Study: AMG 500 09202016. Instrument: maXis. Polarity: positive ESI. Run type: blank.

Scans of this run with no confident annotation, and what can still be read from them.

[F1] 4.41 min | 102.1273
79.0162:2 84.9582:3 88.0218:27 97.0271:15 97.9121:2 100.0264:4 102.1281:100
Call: Best ion formula, uncertain: C6H16N+.

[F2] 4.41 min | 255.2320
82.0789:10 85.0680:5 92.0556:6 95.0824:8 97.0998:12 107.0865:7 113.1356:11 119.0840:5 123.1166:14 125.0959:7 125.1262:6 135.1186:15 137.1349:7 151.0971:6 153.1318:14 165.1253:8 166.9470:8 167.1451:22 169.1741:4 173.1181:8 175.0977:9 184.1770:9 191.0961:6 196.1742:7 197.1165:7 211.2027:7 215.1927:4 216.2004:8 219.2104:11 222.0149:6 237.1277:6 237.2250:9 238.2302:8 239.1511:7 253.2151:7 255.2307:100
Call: Best ion formula, uncertain: C16H31O2+.

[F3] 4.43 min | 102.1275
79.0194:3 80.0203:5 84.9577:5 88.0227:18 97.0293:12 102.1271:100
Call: Best ion formula, uncertain: C6H16N+.

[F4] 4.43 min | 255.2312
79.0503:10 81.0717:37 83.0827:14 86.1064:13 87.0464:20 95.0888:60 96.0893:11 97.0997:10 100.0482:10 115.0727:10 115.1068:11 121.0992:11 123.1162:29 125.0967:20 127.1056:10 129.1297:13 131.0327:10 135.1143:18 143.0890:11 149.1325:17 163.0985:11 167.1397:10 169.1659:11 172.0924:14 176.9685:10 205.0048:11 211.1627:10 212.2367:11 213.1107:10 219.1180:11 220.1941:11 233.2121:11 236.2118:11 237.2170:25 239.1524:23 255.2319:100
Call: Best ion formula, uncertain: C16H31O2+. Much of the strong signal is not assigned to this ion.

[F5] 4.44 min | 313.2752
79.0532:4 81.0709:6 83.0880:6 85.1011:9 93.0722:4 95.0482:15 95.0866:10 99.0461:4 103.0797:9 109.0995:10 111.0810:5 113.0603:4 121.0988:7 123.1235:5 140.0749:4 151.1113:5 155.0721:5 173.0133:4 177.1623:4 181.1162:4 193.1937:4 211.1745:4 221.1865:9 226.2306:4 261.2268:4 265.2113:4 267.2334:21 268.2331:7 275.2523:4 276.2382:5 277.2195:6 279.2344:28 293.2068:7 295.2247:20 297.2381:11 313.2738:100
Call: Best ion formula, uncertain: C19H37O3+. This scan alone may not settle the call.

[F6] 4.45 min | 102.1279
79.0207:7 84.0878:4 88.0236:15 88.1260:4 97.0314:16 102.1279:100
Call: Best ion formula, uncertain: C6H16N+. This scan alone may not settle the call.

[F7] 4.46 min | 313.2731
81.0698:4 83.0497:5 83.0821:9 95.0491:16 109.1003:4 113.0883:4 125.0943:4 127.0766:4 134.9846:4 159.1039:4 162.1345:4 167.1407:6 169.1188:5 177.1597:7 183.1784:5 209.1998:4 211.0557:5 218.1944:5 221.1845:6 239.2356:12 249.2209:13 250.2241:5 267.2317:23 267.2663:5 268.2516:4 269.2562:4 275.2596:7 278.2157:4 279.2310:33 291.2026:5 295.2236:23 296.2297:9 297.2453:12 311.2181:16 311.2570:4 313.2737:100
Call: Best ion formula, uncertain: C19H37O3+.

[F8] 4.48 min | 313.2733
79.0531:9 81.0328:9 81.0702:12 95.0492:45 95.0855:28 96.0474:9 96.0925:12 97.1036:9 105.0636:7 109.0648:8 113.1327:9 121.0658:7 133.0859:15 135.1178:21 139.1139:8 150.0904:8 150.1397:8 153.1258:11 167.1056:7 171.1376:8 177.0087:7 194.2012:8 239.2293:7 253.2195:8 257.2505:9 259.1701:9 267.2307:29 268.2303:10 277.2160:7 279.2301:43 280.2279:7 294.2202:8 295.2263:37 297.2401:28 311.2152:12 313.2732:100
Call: Best ion formula, uncertain: C19H37O3+.
Annotated peaks: 313.2732: precursor | 297.2401: C18H33O3+ loss of CH4 | 279.2301: C18H31O2+ loss of CH6O | 267.2307: C17H31O2+ loss of C2H6O | 171.1376: C10H19O2+ loss of C9H18O | 167.1056: C10H15O2+ loss of C9H22O | 113.1327: C8H17+ | 109.0648: C7H9O+ | 95.0855: C7H11+ | 95.0492: C6H7O+ | 81.0702: C6H9+ | 81.0328: C5H5O+ | 79.0531: C6H7+

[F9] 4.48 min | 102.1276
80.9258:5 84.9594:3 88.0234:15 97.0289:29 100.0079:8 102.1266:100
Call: Best ion formula, uncertain: C6H16N+.

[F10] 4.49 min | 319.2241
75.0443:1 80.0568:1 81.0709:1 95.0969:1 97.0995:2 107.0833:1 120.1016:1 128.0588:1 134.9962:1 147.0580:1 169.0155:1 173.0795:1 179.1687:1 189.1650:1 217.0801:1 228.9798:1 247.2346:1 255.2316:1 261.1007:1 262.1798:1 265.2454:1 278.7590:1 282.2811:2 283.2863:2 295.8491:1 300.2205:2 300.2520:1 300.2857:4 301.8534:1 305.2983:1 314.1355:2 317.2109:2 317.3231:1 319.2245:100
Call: Fragments with one fitting formula: 120.1016 C5H14NO2+, 75.0443 C3H7O2+.

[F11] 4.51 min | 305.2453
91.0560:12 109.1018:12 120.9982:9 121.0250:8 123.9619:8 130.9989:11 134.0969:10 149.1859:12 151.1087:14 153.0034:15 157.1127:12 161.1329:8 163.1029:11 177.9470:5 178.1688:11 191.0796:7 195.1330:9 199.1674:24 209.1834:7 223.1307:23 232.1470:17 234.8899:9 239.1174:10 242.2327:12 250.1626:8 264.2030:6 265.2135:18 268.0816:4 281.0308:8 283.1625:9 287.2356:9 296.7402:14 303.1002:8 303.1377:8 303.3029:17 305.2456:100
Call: Neutral losses: H2O to 287.2356. Fragments with one fitting formula: 109.1018 C8H13+.

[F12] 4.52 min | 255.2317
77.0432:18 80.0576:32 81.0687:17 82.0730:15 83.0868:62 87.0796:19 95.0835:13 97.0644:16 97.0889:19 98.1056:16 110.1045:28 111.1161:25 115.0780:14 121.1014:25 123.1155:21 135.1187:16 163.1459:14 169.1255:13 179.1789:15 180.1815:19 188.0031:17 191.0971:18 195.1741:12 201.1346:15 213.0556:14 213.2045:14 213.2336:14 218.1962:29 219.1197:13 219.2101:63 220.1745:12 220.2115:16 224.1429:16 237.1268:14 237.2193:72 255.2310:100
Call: Composition C16H31O2+; not identified further.

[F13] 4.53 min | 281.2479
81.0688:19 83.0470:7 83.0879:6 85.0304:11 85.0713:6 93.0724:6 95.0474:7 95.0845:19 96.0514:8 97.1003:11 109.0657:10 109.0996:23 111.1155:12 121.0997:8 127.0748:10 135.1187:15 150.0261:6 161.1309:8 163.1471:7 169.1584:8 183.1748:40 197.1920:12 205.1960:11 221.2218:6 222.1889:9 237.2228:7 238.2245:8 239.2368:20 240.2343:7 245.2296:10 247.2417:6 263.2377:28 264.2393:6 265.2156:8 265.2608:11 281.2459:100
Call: Composition C18H33O2+; not identified further.

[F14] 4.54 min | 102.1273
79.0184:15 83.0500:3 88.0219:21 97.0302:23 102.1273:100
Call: Best ion formula, uncertain: C6H16N+. This scan alone may not settle the call.

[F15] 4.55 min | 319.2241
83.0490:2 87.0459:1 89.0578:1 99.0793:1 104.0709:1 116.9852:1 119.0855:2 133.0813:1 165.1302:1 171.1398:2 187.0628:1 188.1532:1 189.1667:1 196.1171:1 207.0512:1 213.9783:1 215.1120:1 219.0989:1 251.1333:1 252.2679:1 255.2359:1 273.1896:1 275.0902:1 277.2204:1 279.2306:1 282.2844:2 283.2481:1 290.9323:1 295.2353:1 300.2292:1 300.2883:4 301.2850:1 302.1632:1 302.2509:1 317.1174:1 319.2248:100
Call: Neutral losses: HCl to 283.2481. Fragments with one fitting formula: 119.0855 C9H11+, 104.0709 C4H10NO2+.

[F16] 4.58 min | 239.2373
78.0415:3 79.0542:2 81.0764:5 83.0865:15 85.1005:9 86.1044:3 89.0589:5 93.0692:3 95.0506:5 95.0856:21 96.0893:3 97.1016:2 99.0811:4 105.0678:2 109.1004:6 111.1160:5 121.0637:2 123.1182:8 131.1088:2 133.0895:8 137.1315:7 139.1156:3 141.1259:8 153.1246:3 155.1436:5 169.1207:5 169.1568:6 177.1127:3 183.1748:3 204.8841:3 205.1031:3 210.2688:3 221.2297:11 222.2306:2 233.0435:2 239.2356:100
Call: Composition C16H31O+; not identified further.
